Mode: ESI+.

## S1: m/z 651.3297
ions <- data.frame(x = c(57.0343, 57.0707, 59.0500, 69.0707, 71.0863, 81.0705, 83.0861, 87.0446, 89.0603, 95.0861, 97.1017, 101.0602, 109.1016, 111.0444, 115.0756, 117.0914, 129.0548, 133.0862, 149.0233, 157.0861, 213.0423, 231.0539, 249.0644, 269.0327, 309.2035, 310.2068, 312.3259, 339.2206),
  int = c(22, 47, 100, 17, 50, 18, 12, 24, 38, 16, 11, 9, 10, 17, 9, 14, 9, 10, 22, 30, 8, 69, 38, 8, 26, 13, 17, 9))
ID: Low-mass fragments fit 133.0862 C6H13O3+, 129.0548 C6H9O3+, 117.0914 C6H13O2+, 115.0756 C6H11O2+, 111.0444 C6H7O2+, 109.1016 C8H13+, 101.0602 C5H9O2+, 97.1017 C7H13+, 95.0861 C7H11+, 89.0603 C4H9O2+, 87.0446 C4H7O2+, 83.0861 C6H11+, 81.0705 C6H9+, 71.0863 C5H11+, 69.0707 C5H9+, 59.0500 C3H7O+, 57.0343 C3H5O+. Often a marker: 89.0603 (polyethylene glycol unit); isomers are possible. Eluted at 1838 s.

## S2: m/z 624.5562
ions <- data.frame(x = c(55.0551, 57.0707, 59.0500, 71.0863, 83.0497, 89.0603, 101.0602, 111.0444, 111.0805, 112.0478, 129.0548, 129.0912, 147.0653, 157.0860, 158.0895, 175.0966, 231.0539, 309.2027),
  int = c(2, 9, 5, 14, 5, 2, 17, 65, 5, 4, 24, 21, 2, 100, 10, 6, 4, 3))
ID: Low-mass fragments fit 129.0912 C7H13O2+, 129.0548 C6H9O3+, 111.0444 C6H7O2+, 101.0602 C5H9O2+, 83.0497 C5H7O+, 71.0863 C5H11+. Eluted at 1836 s.

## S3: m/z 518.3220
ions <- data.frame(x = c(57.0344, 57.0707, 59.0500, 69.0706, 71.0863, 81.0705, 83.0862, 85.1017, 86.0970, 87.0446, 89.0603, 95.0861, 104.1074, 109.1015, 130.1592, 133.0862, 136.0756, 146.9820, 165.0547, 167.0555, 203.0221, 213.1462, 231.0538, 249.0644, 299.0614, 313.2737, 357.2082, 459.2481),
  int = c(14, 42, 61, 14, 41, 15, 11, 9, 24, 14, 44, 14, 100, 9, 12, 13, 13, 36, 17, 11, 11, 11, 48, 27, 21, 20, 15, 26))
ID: Low-mass fragments fit 133.0862 C6H13O3+, 130.1592 C8H20N+, 109.1015 C8H13+, 104.1074 C5H14NO+, 95.0861 C7H11+, 89.0603 C4H9O2+, 87.0446 C4H7O2+, 86.0970 C5H12N+, 85.1017 C6H13+, 83.0862 C6H11+, 81.0705 C6H9+, 71.0863 C5H11+, 69.0706 C5H9+, 59.0500 C3H7O+. Often a marker: 104.1074 (choline), 89.0603 (polyethylene glycol unit); isomers are possible. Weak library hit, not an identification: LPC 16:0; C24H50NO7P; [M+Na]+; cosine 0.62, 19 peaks. Eluted at 1837 s.

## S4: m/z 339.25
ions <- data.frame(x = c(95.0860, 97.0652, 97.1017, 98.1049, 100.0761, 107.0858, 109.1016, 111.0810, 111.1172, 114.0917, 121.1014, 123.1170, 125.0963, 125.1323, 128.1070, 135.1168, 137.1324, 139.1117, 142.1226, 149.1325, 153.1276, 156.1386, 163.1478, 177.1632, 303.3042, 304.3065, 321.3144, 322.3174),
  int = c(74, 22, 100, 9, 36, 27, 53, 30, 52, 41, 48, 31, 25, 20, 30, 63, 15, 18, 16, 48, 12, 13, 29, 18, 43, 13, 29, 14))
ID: Low-mass fragments fit 137.1324 C10H17+, 135.1168 C10H15+, 125.0963 C8H13O+, 123.1170 C9H15+, 121.1014 C9H13+, 114.0917 C6H12NO+, 111.1172 C8H15+, 111.0810 C7H11O+, 109.1016 C8H13+, 107.0858 C8H11+, 100.0761 C5H10NO+, 97.1017 C7H13+, 97.0652 C6H9O+, 95.0860 C7H11+. Eluted at 1845 s.

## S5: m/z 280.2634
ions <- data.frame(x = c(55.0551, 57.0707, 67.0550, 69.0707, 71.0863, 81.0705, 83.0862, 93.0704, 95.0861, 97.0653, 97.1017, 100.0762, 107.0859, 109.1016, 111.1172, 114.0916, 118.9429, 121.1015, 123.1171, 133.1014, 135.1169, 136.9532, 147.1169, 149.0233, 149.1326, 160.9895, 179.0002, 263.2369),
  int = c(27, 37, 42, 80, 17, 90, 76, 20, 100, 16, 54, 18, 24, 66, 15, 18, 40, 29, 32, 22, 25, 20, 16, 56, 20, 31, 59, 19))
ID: Low-mass fragments fit 149.1326 C11H17+, 135.1169 C10H15+, 123.1171 C9H15+, 121.1015 C9H13+, 114.0916 C6H12NO+, 111.1172 C8H15+, 109.1016 C8H13+, 107.0859 C8H11+, 100.0762 C5H10NO+, 97.1017 C7H13+, 97.0653 C6H9O+, 95.0861 C7H11+, 93.0704 C7H9+, 83.0862 C6H11+, 81.0705 C6H9+, 71.0863 C5H11+, 69.0707 C5H9+, 67.0550 C5H7+, 57.0707 C4H9+, 55.0551 C4H7+. Eluted at 1841 s.

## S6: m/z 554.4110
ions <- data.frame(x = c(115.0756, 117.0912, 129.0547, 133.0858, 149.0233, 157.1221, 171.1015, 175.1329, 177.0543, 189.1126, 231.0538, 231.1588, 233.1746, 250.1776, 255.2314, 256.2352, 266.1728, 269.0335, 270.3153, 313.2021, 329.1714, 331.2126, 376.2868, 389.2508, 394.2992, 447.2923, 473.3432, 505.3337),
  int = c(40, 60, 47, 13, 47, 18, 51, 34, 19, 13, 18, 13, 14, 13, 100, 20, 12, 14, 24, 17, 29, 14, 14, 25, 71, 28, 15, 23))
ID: Low-mass fragments fit 129.0547 C6H9O3+, 117.0912 C6H13O2+, 115.0756 C6H11O2+. Eluted at 1843 s.

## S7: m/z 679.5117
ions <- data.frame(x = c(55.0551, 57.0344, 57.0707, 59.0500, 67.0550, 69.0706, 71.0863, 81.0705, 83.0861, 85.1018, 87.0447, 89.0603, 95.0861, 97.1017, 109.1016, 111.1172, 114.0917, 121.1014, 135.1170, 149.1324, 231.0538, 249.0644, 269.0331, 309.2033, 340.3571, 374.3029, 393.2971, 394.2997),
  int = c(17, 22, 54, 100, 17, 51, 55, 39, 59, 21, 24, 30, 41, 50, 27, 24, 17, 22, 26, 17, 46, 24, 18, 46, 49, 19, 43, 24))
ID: Low-mass fragments fit 135.1170 C10H15+, 121.1014 C9H13+, 114.0917 C6H12NO+, 111.1172 C8H15+, 109.1016 C8H13+, 97.1017 C7H13+, 95.0861 C7H11+, 89.0603 C4H9O2+, 87.0447 C4H7O2+, 85.1018 C6H13+, 83.0861 C6H11+, 81.0705 C6H9+, 71.0863 C5H11+, 69.0706 C5H9+, 67.0550 C5H7+, 59.0500 C3H7O+, 57.0707 C4H9+. Often a marker: 89.0603 (polyethylene glycol unit); isomers are possible. Eluted at 1838 s.

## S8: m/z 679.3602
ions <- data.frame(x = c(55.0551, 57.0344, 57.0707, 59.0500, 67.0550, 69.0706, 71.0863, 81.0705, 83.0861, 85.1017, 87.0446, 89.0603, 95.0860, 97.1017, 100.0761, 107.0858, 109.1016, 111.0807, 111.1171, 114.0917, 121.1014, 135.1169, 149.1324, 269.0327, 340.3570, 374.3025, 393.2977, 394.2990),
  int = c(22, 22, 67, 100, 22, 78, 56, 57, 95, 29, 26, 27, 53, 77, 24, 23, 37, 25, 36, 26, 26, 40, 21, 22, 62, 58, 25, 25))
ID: Low-mass fragments fit 135.1169 C10H15+, 121.1014 C9H13+, 114.0917 C6H12NO+, 111.1171 C8H15+, 111.0807 C7H11O+, 109.1016 C8H13+, 107.0858 C8H11+, 100.0761 C5H10NO+, 97.1017 C7H13+, 95.0860 C7H11+, 89.0603 C4H9O2+, 87.0446 C4H7O2+, 85.1017 C6H13+, 83.0861 C6H11+, 81.0705 C6H9+, 71.0863 C5H11+, 69.0706 C5H9+, 67.0550 C5H7+, 59.0500 C3H7O+, 57.0707 C4H9+, 55.0551 C4H7+. Often a marker: 89.0603 (polyethylene glycol unit); isomers are possible. Eluted at 1845 s.

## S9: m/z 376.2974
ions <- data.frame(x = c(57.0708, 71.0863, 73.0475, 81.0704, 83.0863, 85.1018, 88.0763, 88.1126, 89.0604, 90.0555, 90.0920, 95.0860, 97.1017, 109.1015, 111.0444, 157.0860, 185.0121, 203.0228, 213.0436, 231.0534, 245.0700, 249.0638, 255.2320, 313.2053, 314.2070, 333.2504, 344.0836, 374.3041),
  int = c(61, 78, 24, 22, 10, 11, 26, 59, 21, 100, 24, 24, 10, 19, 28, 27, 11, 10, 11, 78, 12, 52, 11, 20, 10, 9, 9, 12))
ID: Low-mass fragments fit 111.0444 C6H7O2+, 109.1015 C8H13+, 97.1017 C7H13+, 95.0860 C7H11+, 90.0920 C4H12NO+, 90.0555 C3H8NO2+, 89.0604 C4H9O2+, 88.1126 C5H14N+, 88.0763 C4H10NO+, 85.1018 C6H13+, 83.0863 C6H11+, 81.0704 C6H9+, 71.0863 C5H11+. Often a marker: 89.0604 (polyethylene glycol unit); isomers are possible. Eluted at 1840 s.

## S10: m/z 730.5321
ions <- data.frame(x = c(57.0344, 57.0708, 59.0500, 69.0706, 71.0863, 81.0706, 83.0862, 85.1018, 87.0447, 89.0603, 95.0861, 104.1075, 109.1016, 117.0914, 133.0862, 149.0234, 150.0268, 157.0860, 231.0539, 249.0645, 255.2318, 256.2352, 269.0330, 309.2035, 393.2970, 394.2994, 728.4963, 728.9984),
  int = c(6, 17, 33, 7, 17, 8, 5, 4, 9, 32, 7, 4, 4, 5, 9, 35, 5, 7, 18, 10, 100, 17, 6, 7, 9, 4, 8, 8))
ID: Low-mass fragments fit 133.0862 C6H13O3+, 95.0861 C7H11+, 89.0603 C4H9O2+, 87.0447 C4H7O2+, 81.0706 C6H9+, 71.0863 C5H11+, 69.0706 C5H9+, 59.0500 C3H7O+. Often a marker: 89.0603 (polyethylene glycol unit); isomers are possible. Eluted at 1835 s.

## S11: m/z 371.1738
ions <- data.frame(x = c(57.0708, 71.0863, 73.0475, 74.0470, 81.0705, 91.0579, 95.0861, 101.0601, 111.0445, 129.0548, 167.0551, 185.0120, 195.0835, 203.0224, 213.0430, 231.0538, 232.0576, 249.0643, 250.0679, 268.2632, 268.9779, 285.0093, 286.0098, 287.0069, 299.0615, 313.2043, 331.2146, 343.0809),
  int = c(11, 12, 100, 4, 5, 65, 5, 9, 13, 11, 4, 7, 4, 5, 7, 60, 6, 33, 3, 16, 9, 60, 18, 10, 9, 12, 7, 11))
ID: Low-mass fragments fit 129.0548 C6H9O3+, 111.0445 C6H7O2+, 101.0601 C5H9O2+, 95.0861 C7H11+, 71.0863 C5H11+. Eluted at 1839 s.

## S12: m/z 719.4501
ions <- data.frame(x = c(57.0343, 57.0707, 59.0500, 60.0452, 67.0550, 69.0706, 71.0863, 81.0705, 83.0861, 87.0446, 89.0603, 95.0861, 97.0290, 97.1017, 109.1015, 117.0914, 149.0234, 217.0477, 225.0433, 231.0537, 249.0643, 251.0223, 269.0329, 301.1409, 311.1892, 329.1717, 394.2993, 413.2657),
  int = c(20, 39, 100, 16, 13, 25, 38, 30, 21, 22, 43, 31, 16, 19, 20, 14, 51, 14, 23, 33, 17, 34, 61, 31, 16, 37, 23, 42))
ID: Low-mass fragments fit 117.0914 C6H13O2+, 109.1015 C8H13+, 97.1017 C7H13+, 97.0290 C5H5O2+, 95.0861 C7H11+, 89.0603 C4H9O2+, 87.0446 C4H7O2+, 83.0861 C6H11+, 81.0705 C6H9+, 71.0863 C5H11+, 69.0706 C5H9+, 67.0550 C5H7+, 60.0452 C2H6NO+, 59.0500 C3H7O+, 57.0707 C4H9+, 57.0343 C3H5O+. Often a marker: 89.0603 (polyethylene glycol unit); isomers are possible. Eluted at 1844 s.

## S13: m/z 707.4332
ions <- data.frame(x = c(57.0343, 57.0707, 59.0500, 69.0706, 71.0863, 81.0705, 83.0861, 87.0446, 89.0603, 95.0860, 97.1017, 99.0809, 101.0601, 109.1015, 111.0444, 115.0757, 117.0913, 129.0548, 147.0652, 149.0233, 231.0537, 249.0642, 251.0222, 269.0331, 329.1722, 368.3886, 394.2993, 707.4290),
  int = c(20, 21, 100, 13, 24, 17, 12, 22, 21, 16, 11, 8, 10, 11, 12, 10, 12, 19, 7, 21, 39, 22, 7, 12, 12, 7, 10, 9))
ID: Low-mass fragments fit 129.0548 C6H9O3+, 117.0913 C6H13O2+, 115.0757 C6H11O2+, 111.0444 C6H7O2+, 109.1015 C8H13+, 101.0601 C5H9O2+, 99.0809 C6H11O+, 97.1017 C7H13+, 95.0860 C7H11+, 89.0603 C4H9O2+, 87.0446 C4H7O2+, 83.0861 C6H11+, 81.0705 C6H9+, 71.0863 C5H11+, 69.0706 C5H9+, 59.0500 C3H7O+, 57.0707 C4H9+, 57.0343 C3H5O+. Often a marker: 89.0603 (polyethylene glycol unit); isomers are possible. Eluted at 1843 s.

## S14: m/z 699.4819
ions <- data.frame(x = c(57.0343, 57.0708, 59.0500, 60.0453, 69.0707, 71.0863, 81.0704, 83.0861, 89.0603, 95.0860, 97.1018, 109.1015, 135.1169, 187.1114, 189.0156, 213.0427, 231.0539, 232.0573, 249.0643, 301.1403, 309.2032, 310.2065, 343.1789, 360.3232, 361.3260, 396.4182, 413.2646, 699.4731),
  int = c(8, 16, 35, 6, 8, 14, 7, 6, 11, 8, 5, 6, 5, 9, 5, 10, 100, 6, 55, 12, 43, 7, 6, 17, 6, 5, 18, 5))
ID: Low-mass fragments fit 109.1015 C8H13+, 97.1018 C7H13+, 95.0860 C7H11+, 89.0603 C4H9O2+, 83.0861 C6H11+, 81.0704 C6H9+, 71.0863 C5H11+, 69.0707 C5H9+, 60.0453 C2H6NO+, 59.0500 C3H7O+, 57.0343 C3H5O+. Eluted at 1836 s.

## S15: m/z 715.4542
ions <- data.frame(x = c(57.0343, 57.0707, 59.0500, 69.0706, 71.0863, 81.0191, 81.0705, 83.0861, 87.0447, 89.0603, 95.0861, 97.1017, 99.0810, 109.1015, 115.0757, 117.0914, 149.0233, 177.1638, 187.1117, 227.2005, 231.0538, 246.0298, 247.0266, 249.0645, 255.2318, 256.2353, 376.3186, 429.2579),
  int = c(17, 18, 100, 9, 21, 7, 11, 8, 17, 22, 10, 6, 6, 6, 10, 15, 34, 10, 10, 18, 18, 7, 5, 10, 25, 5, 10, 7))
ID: Low-mass fragments fit 117.0914 C6H13O2+, 115.0757 C6H11O2+, 109.1015 C8H13+, 99.0810 C6H11O+, 97.1017 C7H13+, 95.0861 C7H11+, 89.0603 C4H9O2+, 87.0447 C4H7O2+, 83.0861 C6H11+, 81.0705 C6H9+, 71.0863 C5H11+, 69.0706 C5H9+, 59.0500 C3H7O+, 57.0707 C4H9+, 57.0343 C3H5O+. Often a marker: 89.0603 (polyethylene glycol unit); isomers are possible. Eluted at 1837 s.

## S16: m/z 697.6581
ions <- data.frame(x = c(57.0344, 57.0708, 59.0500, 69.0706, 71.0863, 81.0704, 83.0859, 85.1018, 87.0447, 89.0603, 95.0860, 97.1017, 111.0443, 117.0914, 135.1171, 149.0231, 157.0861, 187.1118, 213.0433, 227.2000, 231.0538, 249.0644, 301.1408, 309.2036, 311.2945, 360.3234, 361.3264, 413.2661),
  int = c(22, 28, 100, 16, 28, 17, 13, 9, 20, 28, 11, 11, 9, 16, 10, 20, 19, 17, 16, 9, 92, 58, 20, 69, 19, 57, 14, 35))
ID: Low-mass fragments fit 135.1171 C10H15+, 117.0914 C6H13O2+, 111.0443 C6H7O2+, 97.1017 C7H13+, 95.0860 C7H11+, 89.0603 C4H9O2+, 87.0447 C4H7O2+, 85.1018 C6H13+, 83.0859 C6H11+, 81.0704 C6H9+, 71.0863 C5H11+, 69.0706 C5H9+. Often a marker: 89.0603 (polyethylene glycol unit); isomers are possible. Eluted at 1836 s.

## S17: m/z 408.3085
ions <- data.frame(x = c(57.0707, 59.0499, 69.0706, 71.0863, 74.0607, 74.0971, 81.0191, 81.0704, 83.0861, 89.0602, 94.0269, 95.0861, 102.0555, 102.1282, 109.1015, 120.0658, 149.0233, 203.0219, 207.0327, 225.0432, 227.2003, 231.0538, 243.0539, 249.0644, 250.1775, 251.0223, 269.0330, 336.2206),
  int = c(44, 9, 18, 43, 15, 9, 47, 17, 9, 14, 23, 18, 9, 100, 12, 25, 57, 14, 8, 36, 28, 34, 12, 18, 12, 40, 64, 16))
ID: Low-mass fragments fit 120.0658 C4H10NO3+, 109.1015 C8H13+, 102.1282 C6H16N+, 102.0555 C4H8NO2+, 95.0861 C7H11+, 89.0602 C4H9O2+, 83.0861 C6H11+, 81.0704 C6H9+, 74.0971 C4H12N+, 74.0607 C3H8NO+, 71.0863 C5H11+, 69.0706 C5H9+, 59.0499 C3H7O+. Eluted at 1838 s.

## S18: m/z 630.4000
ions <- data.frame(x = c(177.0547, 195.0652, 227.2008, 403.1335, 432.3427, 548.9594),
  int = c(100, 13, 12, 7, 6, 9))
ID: No confident match or formula. Eluted at 1841 s.

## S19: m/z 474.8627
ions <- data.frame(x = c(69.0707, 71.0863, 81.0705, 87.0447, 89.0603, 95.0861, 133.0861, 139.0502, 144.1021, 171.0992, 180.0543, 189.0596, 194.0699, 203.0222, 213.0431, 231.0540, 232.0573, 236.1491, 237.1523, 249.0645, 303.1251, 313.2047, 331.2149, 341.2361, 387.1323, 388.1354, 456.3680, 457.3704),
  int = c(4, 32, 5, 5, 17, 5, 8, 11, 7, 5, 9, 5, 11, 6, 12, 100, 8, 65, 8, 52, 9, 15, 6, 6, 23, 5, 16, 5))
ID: Low-mass fragments fit 139.0502 C6H7N2O2+, 133.0861 C6H13O3+, 95.0861 C7H11+, 89.0603 C4H9O2+, 71.0863 C5H11+. Often a marker: 89.0603 (polyethylene glycol unit); isomers are possible. Eluted at 1836 s.

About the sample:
Organism or sample type: Theonella swinhoei
Acquired on: Q Exactive
Preparation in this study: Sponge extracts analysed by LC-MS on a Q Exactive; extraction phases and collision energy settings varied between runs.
Project: Theonella swinhoei (white chemotype)
